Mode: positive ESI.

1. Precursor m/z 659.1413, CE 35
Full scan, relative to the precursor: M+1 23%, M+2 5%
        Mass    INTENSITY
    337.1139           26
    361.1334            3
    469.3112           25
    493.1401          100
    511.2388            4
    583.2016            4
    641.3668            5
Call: Ranked ion formulas (unconfirmed): C21H32N4O18P+, score 0.12. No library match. Eluted at 13.9 min.

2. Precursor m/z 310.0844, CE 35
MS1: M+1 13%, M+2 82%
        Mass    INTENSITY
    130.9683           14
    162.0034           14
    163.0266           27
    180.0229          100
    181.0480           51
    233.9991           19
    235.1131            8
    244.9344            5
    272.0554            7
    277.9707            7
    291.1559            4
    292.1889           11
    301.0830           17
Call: Ranked ion formulas (unconfirmed): C13H16N3O4S+, score 0.11. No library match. Eluted at 13.9 min.

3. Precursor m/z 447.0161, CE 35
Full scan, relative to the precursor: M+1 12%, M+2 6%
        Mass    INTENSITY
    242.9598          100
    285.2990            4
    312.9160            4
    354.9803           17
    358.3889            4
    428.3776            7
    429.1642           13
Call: Ranked ion formulas (unconfirmed): C15H15N2O10S2+, score 0.12. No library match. Eluted at 14.3 min.

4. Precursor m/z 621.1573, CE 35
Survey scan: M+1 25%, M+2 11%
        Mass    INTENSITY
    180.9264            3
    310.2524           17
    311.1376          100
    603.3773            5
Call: Ranked ion formulas (unconfirmed): C28H33N2O10S2+, score 0.34. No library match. Eluted at 20.3 min.

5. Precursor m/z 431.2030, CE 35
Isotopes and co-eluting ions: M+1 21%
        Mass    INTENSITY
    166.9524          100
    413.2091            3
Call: Ranked ion formulas (unconfirmed): C17H36O10P+, score 0.24. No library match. Eluted at 28.5 min.

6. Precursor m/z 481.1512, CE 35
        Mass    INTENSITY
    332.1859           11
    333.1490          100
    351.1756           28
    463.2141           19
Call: Ranked ion formulas (unconfirmed): C25H26N2O6P+, score 0.12. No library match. The spectrum may be mixed. Eluted at 31.8 min.

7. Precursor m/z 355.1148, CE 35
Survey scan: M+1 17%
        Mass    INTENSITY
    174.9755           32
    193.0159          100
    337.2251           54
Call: Best ion formula, uncertain: C18H20NaO6+. This scan alone may not settle the call. Much of the strong signal is not assigned to this ion. Eluted at 32.5 min.

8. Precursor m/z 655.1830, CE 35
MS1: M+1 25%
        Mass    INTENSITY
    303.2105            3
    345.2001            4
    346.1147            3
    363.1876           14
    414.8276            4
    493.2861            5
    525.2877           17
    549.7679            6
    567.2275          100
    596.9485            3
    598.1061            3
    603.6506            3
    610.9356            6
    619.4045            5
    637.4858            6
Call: No formula scored well. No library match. Eluted at 32.8 min.

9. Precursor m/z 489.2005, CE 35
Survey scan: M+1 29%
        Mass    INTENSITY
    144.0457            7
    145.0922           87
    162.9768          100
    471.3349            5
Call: Ranked ion formulas (unconfirmed): C26H31F2N2O3S+, score 0.48. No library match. Eluted at 36.0 min.

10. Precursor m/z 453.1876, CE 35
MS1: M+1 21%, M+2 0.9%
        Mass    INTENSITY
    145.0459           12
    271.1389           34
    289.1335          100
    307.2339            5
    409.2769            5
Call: Ranked ion formulas (unconfirmed): C22H33N2O4S2+, score 0.08. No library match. Eluted at 39.8 min.

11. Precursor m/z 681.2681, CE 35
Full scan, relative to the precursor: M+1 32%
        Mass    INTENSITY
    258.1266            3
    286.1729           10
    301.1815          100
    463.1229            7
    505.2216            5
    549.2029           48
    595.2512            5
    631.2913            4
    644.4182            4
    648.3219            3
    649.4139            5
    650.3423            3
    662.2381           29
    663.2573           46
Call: Losses from the precursor: H2O to 663.2573. Ranked ion formulas (unconfirmed): C35H41N2O12+, score 0.22. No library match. Eluted at 50.8 min.

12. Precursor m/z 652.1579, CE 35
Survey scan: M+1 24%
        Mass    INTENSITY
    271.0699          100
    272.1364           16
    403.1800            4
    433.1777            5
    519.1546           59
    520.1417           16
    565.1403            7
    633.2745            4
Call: The ion is C29H31O17+. What was isolated is the M+1 isotope of that ion. Eluted at 54.7 min.

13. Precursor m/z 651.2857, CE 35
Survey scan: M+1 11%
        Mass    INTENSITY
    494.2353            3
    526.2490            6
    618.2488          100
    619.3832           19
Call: Ranked ion formulas (unconfirmed): C23H48N4O15P+, score 0.28. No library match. Eluted at 60.2 min.

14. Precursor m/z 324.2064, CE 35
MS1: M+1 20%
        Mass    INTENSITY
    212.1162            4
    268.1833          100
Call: Best ion formula, uncertain: C20H26N3O+. Estimated probability 0.68. Eluted at 64.5 min.

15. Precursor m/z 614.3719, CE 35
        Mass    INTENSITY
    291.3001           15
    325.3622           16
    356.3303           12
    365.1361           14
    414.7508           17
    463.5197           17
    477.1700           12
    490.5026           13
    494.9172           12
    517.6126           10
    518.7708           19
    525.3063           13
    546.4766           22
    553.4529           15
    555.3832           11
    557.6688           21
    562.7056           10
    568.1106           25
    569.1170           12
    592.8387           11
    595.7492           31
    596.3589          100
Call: Best ion formula, uncertain: C32H56NO8S+. Much of the strong signal is not assigned to this ion. The spectrum may be mixed. Eluted at 69.1 min.

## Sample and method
Listed for the study as a whole: Petroselinum crispum, blank sample
Mass spectrometer: LTQ-FT (Thermo Fisher Scientific)
This injection: organism: Petroselinum crispum; tissue: shoot; treatment: cultivation shelf grown, 15N labeled
Study: LC-MS analysis of parsley
Accession: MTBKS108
